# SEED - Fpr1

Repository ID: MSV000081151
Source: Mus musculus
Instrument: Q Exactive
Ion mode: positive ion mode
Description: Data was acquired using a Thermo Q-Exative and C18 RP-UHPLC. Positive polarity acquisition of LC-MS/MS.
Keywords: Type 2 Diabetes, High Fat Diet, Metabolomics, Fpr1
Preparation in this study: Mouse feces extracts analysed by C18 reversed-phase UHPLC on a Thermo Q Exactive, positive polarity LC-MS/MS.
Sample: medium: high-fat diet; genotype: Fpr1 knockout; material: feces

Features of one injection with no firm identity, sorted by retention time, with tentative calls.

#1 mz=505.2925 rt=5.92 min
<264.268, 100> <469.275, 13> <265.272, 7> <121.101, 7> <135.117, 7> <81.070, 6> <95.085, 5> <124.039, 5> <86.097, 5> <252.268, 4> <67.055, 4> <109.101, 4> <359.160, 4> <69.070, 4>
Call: By mass alone: 135.117 C10H15+, 124.039 C6H6NO2+, 121.101 C9H13+, 95.085 C7H11+, 81.070 C6H9+.

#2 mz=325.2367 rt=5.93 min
<307.226, 100>(C19H31O3+ loss of H2O) <279.232, 54>(C18H31O2+ loss of CH2O2) <237.113, 51> <209.117, 51>(C12H17O3+) <195.138, 13>(C12H19O2+) <308.226, 11> <95.085, 11>(C7H11+) <69.070, 8>(C5H9+) <111.117, 8>(C8H15+) <209.100, 8> <251.238, 8>(C17H31O+ loss of C2H2O3) <121.960, 8> <197.132, 7> <141.820, 7>
Call: Ion formula probably C19H33O4+. Estimated probability 0.68.

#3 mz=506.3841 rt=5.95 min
<132.102, 100>(C6H14NO2+) <86.097, 83>(C5H12N+) <470.363, 74>(C30H48NO3+ loss of 2 H2O) <339.269, 30> <321.258, 30> <215.180, 16>(C16H23+) <471.365, 13> <229.160, 12>(C16H21O+) <81.070, 10>(C6H9+) <211.148, 10>(C16H19+) <135.117, 9>(C10H15+) <147.117, 9>(C11H15+) <107.085, 9>(C8H11+) <214.145, 9>(C11H20NO3+)
Call: [M+H]+ of C30H51NO5; probably leucinodeoxycholic acid, CC(C)CC(NC(=O)CCC(C)C1CCC2C3CCC4CC(O)CCC4(C)C3CC(O)C12C)C(=O)O or a near isomer. Class: Steroids and steroid derivatives. Estimated probability 0.74.
Candidates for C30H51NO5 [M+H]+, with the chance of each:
  leucinodeoxycholic acid, CC(C)CC(NC(=O)CCC(C)C1CCC2C3CCC4CC(O)CCC4(C)C3CC(O)C12C)C(=O)O (0.74)
  Ile-DCA, CCC(C)C(NC(=O)CCC(C)C1CCC2C3CCC4CC(O)CCC4(C)C3CC(O)C12C)C(=O)O (0.03)
  none of these (0.23)

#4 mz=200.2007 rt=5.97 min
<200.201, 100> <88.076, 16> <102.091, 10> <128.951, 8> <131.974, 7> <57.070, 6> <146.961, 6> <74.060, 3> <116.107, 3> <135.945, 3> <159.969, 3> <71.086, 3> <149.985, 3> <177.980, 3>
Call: [M+H]+ of C12H25NO; a weak lead is Dodecanamide, CCCCCCCCCCCC(N)=O or something close to it.

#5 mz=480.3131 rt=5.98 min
<104.107, 100>(C5H14NO+) <149.096, 34>(C10H13O+) <86.096, 12>(C5H12N+) <95.085, 10>(C7H11+) <184.073, 10> <109.101, 9>(C8H13+) <105.069, 9>(C8H9+) <126.022, 9>(C2H8NO3S+) <121.101, 7>(C9H13+) <99.121, 7> <81.070, 7>(C6H9+) <119.023, 6> <179.849, 6>
Call: Ion formula probably C27H46NO4S+. Another ion of the same compound would help confirm this. Estimated probability 0.57.

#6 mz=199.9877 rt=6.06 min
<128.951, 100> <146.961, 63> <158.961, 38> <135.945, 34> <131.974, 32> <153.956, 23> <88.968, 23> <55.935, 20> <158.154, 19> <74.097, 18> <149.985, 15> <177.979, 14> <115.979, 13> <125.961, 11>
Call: Likely inorganic or metal-containing ion. Estimated probability 0.80.

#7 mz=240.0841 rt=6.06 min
<172.097, 100>(C8H14NO3+ loss of CHNaO2) <87.044, 70>(C4H7O2+) <158.081, 31>(C7H12NO3+ loss of C2H3NaO2) <240.084, 17>(precursor) <73.028, 4> <86.060, 3> <158.153, 2> <156.964, 2> <83.085, 2>
Call: Ion formula probably C9H15NNaO5+. Another ion of the same compound would help confirm this. Estimated probability 0.85.

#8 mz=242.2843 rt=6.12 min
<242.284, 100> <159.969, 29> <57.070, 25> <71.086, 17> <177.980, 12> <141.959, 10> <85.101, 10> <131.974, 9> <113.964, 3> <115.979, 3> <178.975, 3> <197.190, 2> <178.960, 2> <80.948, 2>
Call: Composition C16H36N+; not identified further. A better scan would help confirm this.

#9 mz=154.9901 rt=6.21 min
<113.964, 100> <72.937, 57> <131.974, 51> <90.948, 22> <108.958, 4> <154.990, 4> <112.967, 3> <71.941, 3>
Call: Likely inorganic or metal-containing ion. Estimated probability 0.80.

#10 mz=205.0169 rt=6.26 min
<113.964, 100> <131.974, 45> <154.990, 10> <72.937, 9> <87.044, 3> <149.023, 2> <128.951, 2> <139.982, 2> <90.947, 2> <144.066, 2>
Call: Likely inorganic or metal-containing ion. Estimated probability 0.80.

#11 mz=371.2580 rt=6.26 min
<371.258, 100>(precursor) <235.169, 40>(C15H23O2+) <217.159, 11>(C15H21O+) <161.096, 10>(C11H13O+) <353.247, 9>(C24H33O2+ loss of H2O) <97.065, 8>(C6H9O+) <175.112, 7>(C12H15O+) <135.117, 7>(C10H15+) <95.085, 7>(C7H11+) <175.148, 7>(C13H19+) <199.148, 7>(C15H19+) <149.096, 7>(C10H13O+) <121.101, 6>(C9H13+) <93.070, 6>(C7H9+)
Call: Likely 3-oxochola-4,6-dien-24-oate, CC(CCC(=O)O)C1CCC2C3C=CC4=CC(=O)CCC4(C)C3CCC12C (C24H34O3, [M+H]+). Class: Steroids and steroid derivatives. Estimated probability 0.86.
Candidates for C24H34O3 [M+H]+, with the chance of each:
  3-oxochola-4,6-dien-24-oate, CC(CCC(=O)O)C1CCC2C3C=CC4=CC(=O)CCC4(C)C3CCC12C (0.86)
  C=CCC1CC2=CC(=O)CCC2(C)C2CCC3(C)C(CC(=O)O)CCC3C12 (0.03)
  none of these (0.11)

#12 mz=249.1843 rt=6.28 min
<249.185, 100>(precursor) <193.122, 65>(C12H17O2+ loss of C4H8) <57.070, 17>(C4H9+) <84.960, 9> <124.087, 6> <137.060, 3>(C8H9O2+) <194.125, 3> <170.950, 3> <208.153, 3> <67.024, 2> <52.928, 2> <71.046, 2>
Call: Ion formula probably C16H25O2+. A better scan would help confirm this. Estimated probability 0.83.
Candidates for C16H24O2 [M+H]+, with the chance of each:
  3',5'-Bis(tert-butyl)-4'-hydroxyacetophenone, CC(=O)c1cc(C(C)(C)C)c(O)c(C(C)(C)C)c1 (0.22)
  4-tert-butyl-3-methoxy-2-(3-methylbut-2-enyl)phenol, COc1c(C(C)(C)C)ccc(O)c1CC=C(C)C (0.10)
  none of these (0.68)

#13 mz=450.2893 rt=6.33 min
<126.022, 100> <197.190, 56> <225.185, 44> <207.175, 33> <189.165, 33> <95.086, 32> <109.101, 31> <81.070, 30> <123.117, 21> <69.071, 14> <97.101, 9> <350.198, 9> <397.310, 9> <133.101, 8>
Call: By mass alone: 133.101 C10H13+, 123.117 C9H15+, 109.101 C8H13+, 97.101 C7H13+, 95.086 C7H11+, 81.070 C6H9+, 69.071 C5H9+.

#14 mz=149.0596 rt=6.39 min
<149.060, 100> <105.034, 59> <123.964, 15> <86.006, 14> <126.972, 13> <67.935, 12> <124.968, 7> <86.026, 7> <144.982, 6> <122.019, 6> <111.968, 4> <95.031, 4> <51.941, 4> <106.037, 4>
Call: Likely formula C9H8O2 ([M+H]+, ion C9H9O2+).

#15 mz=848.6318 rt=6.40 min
<59.050, 100>(C3H7O+) <117.091, 28>(C6H13O2+) <175.133, 14>(C9H19O3+) <57.034, 5>(C3H5O+) <115.075, 4>(C6H11O2+) <384.037, 4> <241.840, 4> <207.810, 3> <104.988, 3> <95.116, 3>
Call: Likely CC(O)COC(C)COC(C)COC(C)COC(C)COC(C)COC(C)COC(C)COC(C)COC(C)COC(C)COC(C)COC(C)COC(C)CO (C42H86O15, [M+NH4]+). Class: Organooxygen compounds. Estimated probability 0.79.
Candidates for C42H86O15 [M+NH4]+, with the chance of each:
  CC(O)COC(C)COC(C)COC(C)COC(C)COC(C)COC(C)COC(C)COC(C)COC(C)COC(C)COC(C)COC(C)COC(C)CO (0.79)
  none of these (0.21)

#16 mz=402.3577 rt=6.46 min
<283.263, 100>(C18H35O2+) <402.358, 24>(precursor) <325.252, 18> <371.258, 11> <284.267, 11> <147.117, 8>(C11H15+) <57.070, 5>(C4H9+) <353.247, 4> <95.086, 4>(C7H11+) <83.086, 2>
Call: [M]+ of C23H48NO4; a weak lead is 2-hexadecanoyloxyethyl-bis(2-hydroxyethyl)-methylazanium, CCCCCCCCCCCCCCCC(=O)OCC[N+](C)(CCO)CCO or something close to it. A better scan would help confirm this. Estimated probability 0.64.
Candidates, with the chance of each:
  2-hexadecanoyloxyethyl-bis(2-hydroxyethyl)-methylazanium, CCCCCCCCCCCCCCCC(=O)OCC[N+](C)(CCO)CCO as [M]+ (0.64)
  2-[2-[2-(methylamino)ethoxy]ethoxy]ethyl hexadecanoate, CCCCCCCCCCCCCCCC(=O)OCCOCCOCCNC as [M+H]+ (0.03)
  none of these (0.33)

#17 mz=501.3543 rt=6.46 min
<501.355, 100>(precursor) <89.060, 29> <57.070, 9>(C4H9+) <71.086, 8>(C5H11+) <133.086, 7> <85.101, 6>(C6H13+) <218.253, 5> <281.002, 5> <246.802, 4> <145.956, 4> <59.086, 3>(C4H11+) <52.999, 3>(CH2NaO+)
Call: Likely formula C29H50O5 ([M+Na]+, ion C29H50NaO5+). Another ion of the same compound would help confirm this. Estimated probability 0.89.

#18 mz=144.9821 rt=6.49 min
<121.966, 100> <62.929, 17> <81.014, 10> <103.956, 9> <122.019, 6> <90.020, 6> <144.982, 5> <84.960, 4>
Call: Likely inorganic or metal-containing ion. A better scan would help confirm this. Estimated probability 0.78.

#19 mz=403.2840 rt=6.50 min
<283.263, 100>(C18H35O2+) <325.252, 37>(C23H33O+ loss of C2H6O3) <371.258, 34>(C24H35O3+ loss of CH4O) <284.266, 32> <147.117, 28>(C11H15+) <165.129, 6> <145.101, 5>(C11H13+) <324.037, 5> <149.133, 5>(C11H17+) <353.247, 5>(C24H33O2+ loss of CH6O2) <302.906, 5>
Call: Likely formula C25H38O4 ([M+H]+, ion C25H39O4+). Class: Steroids and steroid derivatives. Estimated probability 0.78.
Candidates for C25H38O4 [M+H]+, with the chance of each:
  COC(=O)CCC(C)C1CCC2C3CCC4CC(=O)CCC4(C)C3CC(=O)C12C (0.22)
  5beta-Cholanic acid 3,7-dione methyl ester, COC(=O)CCC(C)C1CCC2C3C(=O)CC4CC(=O)CCC4(C)C3CCC12C (0.15)
  COC(=O)CCC(C)C1CCC2C3C(=O)CC4CCCCC4(C)C3CC(=O)C12C (0.03)
  none of these (0.60)

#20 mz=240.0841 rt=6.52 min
<172.097, 100>(C8H14NO3+ loss of CHNaO2) <87.044, 78>(C4H7O2+) <158.081, 29>(C7H12NO3+ loss of C2H3NaO2) <240.084, 14>(precursor) <188.114, 7> <86.060, 4>(C4H8NO+) <73.028, 4> <176.959, 2> <89.060, 2> <180.063, 2> <173.100, 2> <209.216, 2>
Call: Likely formula C9H15NO5 ([M+Na]+, ion C9H15NNaO5+). Another ion of the same compound would help confirm this. Estimated probability 0.85.

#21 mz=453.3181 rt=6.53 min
<453.318, 100>(precursor) <115.037, 32>(C3H8NaO3+) <121.101, 3>(C9H13+) <119.085, 3>(C9H11+) <429.214, 3> <440.021, 3> <89.060, 3> <356.180, 2> <67.976, 2> <145.123, 2>(C8H17O2+) <127.861, 2> <59.006, 2> <59.003, 2>
Call: Composition C24H46NaO6+; not identified further. A better scan would help confirm this. Estimated probability 0.97.

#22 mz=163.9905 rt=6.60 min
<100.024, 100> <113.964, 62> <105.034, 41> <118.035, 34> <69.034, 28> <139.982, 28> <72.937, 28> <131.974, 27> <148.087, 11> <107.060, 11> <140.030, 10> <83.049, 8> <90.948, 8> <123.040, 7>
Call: Probably not a sample metabolite as such: iron adduct ion, FeC5H6N3+. Estimated probability 0.88.

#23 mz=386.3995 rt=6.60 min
<386.399, 100>(precursor) <246.242, 12>(C14H32NO2+) <354.318, 7> <95.086, 7>(C7H11+) <86.969, 6> <109.101, 5>(C8H13+) <81.070, 5>(C6H9+) <67.054, 5>(C5H7+) <50.007, 4>
Call: Likely formula C24H51NO2 ([M+H]+, ion C24H52NO2+). Estimated probability 0.70.

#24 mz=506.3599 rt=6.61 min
<104.107, 100>(C5H14NO+) <86.097, 45>(C5H12N+) <506.360, 44>(precursor) <184.073, 31>(C5H15NO4P+) <125.000, 31>(C2H6O4P+) <181.026, 17>(C5H10O5P+) <240.099, 10>(C8H19NO5P+) <60.081, 5>(C3H10N+) <260.786, 2>
Call: A weak lead: LPC O-18:2, C26H52NO6P, [M+H]+. Estimated probability 0.50.

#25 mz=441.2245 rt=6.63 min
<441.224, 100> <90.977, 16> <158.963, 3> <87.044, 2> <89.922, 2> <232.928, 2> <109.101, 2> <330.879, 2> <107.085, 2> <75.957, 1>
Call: Ion formula probably C24H34NaO6+. A better scan would help confirm this.

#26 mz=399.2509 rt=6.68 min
<199.073, 100>(C6H16O5P+) <57.070, 90>(C4H9+ (*CCCC)) <101.096, 52>(C6H13O+ (*CCOCCCC)) <83.086, 35>(C6H11+) <55.055, 33>(C4H7+) <299.160, 31> <399.251, 27>(precursor) <143.010, 12>(C2H8O5P+) <81.070, 10>(C6H9+) <71.086, 10>(C5H11+) <111.044, 9>(C6H7O2+) <80.948, 8> <129.054, 8>(C6H9O3+) <306.855, 7>
Call: Likely Tri(butoxyethyl)phosphate, CCCCOCCOP(=O)(OCCOCCCC)OCCOCCCC (C18H39O7P, [M+H]+). Class: Organic phosphoric acids and derivatives. Estimated probability 0.75.
Candidates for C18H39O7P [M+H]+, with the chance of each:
  Tri(butoxyethyl)phosphate, CCCCOCCOP(=O)(OCCOCCCC)OCCOCCCC (0.75)
  none of these (0.25)

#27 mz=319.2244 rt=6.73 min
<319.225, 100>(precursor) <113.060, 35>(C6H9O2+) <80.948, 12> <272.854, 8> <152.941, 7> <79.054, 7>(C6H7+) <119.085, 7>(C9H11+) <55.018, 7>(C3H3O+)
Call: Ion formula probably C18H32NaO3+. A better scan would help confirm this. Estimated probability 0.70.

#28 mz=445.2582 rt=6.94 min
<197.081, 100>(C10H13O4+) <135.117, 16>(C10H15+) <81.070, 12>(C6H9+) <237.112, 10>(C13H17O4+) <235.096, 9>(C13H15O4+) <107.086, 9>(C8H11+) <93.070, 8>(C7H9+) <95.085, 8>(C7H11+) <195.102, 5>(C11H15O3+) <181.086, 5>(C10H13O3+) <109.101, 4>(C8H13+) <198.084, 4> <149.133, 4>(C11H17+) <147.117, 4>(C11H15+)
Call: Ion formula probably C26H37O6+. Estimated probability 0.87.

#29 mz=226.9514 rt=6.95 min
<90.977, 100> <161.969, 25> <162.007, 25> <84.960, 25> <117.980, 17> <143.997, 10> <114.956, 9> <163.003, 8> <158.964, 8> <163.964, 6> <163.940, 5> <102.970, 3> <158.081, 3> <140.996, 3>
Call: Likely inorganic or metal-containing ion. Estimated probability 0.80.
